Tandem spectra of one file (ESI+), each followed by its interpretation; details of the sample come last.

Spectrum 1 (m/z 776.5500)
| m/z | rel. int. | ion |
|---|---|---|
| 184.039 | 23 | C11H6NO2+ |
| 185.035 | 4 |  |
| 385.290 | 34 |  |
| 387.299 | 4 | C22H44O3P+ |
| 390.291 | 12 |  |
| 392.302 | 100 |  |
| 577.555 | 3 |  |
| 591.567 | 5 | C39H75O3+ (C6H4NO4P lost) |
| 635.574 | 5 | C44H75O2+ (CH4NO5P lost) |
| 732.574 | 4 |  |
| 733.566 | 6 |  |
| 758.596 | 16 |  |
Identity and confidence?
Ion formula probably C45H79NO7P+. A better scan would help confirm this. (p = 0.64). RT = 50.4 min

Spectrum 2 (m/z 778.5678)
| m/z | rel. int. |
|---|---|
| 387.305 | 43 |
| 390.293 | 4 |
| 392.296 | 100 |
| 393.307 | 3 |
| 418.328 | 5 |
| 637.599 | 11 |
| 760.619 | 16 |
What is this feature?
Ion formula C45H81NO7P+; adduct and structure open. A better scan would help confirm this. RT = 50.5 min

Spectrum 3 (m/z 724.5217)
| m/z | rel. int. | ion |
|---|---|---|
| 361.267 | 31 |  |
| 364.262 | 100 | C25H34NO+ |
| 681.528 | 5 |  |
| 706.573 | 16 |  |
What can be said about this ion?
Ion formula probably C41H75NO7P+. A better scan would help confirm this. (p = 0.82). RT = 50.6 min

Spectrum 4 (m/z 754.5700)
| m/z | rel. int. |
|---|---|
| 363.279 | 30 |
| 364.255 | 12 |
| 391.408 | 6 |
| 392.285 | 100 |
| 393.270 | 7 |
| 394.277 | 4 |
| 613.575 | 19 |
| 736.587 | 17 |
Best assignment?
Ion formula C43H81NO7P+; adduct and structure open. RT = 50.9 min

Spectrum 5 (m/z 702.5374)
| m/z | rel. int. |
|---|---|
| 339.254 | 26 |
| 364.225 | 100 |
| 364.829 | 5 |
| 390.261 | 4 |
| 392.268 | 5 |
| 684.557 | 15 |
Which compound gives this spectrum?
Ion formula probably C39H77NO7P+. A better scan would help confirm this. RT = 51.1 min

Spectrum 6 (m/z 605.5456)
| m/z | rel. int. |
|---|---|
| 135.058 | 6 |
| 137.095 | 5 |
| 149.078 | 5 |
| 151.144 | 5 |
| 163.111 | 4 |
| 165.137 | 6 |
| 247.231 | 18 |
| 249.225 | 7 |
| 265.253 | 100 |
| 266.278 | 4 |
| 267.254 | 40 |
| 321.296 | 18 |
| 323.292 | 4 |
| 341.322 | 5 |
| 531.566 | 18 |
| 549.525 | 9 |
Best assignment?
Ion formula probably C39H73O4+. RT = 51.4 min

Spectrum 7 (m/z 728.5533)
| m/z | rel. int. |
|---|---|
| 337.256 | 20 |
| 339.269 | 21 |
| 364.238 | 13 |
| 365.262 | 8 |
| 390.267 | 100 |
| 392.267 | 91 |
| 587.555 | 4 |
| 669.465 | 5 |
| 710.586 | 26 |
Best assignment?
Ion formula probably C41H79NO7P+. A better scan would help confirm this. (p = 0.68). RT = 51.5 min

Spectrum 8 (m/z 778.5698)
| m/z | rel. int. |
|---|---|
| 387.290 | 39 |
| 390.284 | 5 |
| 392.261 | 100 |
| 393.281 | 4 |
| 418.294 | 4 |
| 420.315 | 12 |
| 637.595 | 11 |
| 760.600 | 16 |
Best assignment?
Ion formula probably C45H81NO7P+. RT = 51.6 min

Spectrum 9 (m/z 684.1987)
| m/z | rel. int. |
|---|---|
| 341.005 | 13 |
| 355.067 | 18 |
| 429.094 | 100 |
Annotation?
Likely siloxane background ion. A better scan would help confirm this. (p = 0.93). RT = 51.6 min

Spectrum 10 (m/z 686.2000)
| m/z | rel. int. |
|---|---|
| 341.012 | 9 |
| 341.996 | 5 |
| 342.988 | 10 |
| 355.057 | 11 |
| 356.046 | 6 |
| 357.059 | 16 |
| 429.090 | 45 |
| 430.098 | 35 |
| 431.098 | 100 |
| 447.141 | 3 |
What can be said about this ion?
Likely siloxane background ion. A better scan would help confirm this. (p = 0.93). RT = 51.6 min

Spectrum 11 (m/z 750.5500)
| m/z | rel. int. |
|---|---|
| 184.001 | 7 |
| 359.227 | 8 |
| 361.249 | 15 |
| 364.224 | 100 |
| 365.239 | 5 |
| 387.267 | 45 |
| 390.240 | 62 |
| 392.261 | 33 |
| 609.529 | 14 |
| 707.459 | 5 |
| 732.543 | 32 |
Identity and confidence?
Tentative formulas, best first: C40H82NO7P2+, score 0.74. Top candidate: [M+H]+ of C40H81NO7P2. If C40H82NO7P2+: fragment formulas: 732.543 C40H80NO6P2+, 387.267 C28H35O+. Precursor loses H2O to 732.543, C2H8NO4P to 609.529. RT = 51.7 min

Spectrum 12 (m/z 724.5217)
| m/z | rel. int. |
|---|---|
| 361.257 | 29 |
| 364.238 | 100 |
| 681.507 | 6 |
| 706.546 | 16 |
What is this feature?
Ion formula C41H75NO7P+; adduct and structure open. Class: Glycerophospholipids. A better scan would help confirm this. (p = 0.93). RT = 51.7 min

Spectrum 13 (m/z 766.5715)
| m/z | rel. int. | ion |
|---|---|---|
| 184.012 | 26 |  |
| 361.271 | 24 | C23H37O3+ |
| 378.260 | 8 | C22H36NO4+ |
| 389.304 | 3 |  |
| 406.322 | 100 |  |
| 625.565 | 75 | C39H78O3P+ (C5H3NO4 lost) |
| 707.518 | 11 | C41H74NO6P+• |
| 748.623 | 15 |  |
What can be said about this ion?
Ion formula probably C44H81NO7P+. A better scan would help confirm this. (p = 0.59). RT = 51.7 min

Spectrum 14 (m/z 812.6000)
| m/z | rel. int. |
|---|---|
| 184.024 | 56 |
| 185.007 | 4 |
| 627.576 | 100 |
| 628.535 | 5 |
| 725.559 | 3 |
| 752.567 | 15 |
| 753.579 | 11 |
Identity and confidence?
Ion formula probably C46H85NO8P+. What was isolated is the M+2 isotope of that ion. (p = 0.51). RT = 51.8 min

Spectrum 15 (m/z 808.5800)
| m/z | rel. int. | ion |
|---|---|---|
| 183.999 | 100 | C3H7NO6P+ |
| 311.250 | 4 |  |
| 537.572 | 3 |  |
| 623.562 | 5 |  |
| 625.534 | 13 |  |
| 628.731 | 3 |  |
| 639.633 | 4 |  |
| 653.598 | 5 |  |
| 667.628 | 17 |  |
| 748.585 | 3 |  |
| 749.544 | 72 | C44H78O7P+ (C2H5NO lost) |
| 750.522 | 6 |  |
| 790.732 | 4 |  |
Which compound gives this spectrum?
Tentatively the lipid PC 38:5 (C46H82NO8P, [M+H]+). A better scan would help confirm this. (p = 0.66). RT = 51.8 min

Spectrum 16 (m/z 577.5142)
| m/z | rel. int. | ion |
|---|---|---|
| 121.067 | 4 |  |
| 123.055 | 6 |  |
| 135.056 | 9 |  |
| 137.061 | 7 |  |
| 149.058 | 9 | C9H9O2+ |
| 151.159 | 7 |  |
| 163.091 | 4 |  |
| 165.134 | 7 |  |
| 219.206 | 4 |  |
| 221.152 | 4 | C14H21O2+ |
| 237.161 | 10 | C18H21+ |
| 239.186 | 49 |  |
| 247.209 | 17 |  |
| 265.213 | 100 | C17H29O2+ |
| 266.227 | 3 |  |
| 267.296 | 3 |  |
| 303.333 | 4 |  |
| 313.297 | 5 |  |
| 321.278 | 29 | C21H37O2+ |
| 341.337 | 5 |  |
| 503.506 | 16 |  |
| 521.390 | 30 |  |
| 559.486 | 11 |  |
| 560.325 | 3 |  |
| 568.923 | 6 |  |
What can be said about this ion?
Ion formula probably C37H69O4+. (p = 0.58). RT = 51.8 min

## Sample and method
Organism: Homo sapiens
Mass spectrometer: LTQ Orbitrap Velos
Preparation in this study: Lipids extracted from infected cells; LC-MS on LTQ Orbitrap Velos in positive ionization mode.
Sample metadata: treatment: icSARS-CoV infection; material: cells; method: lipidomics, positive ionization, LTQ Orbitrap Velos; time: 0 h post-infection; strain: 2B4; dose: MOI 5
Data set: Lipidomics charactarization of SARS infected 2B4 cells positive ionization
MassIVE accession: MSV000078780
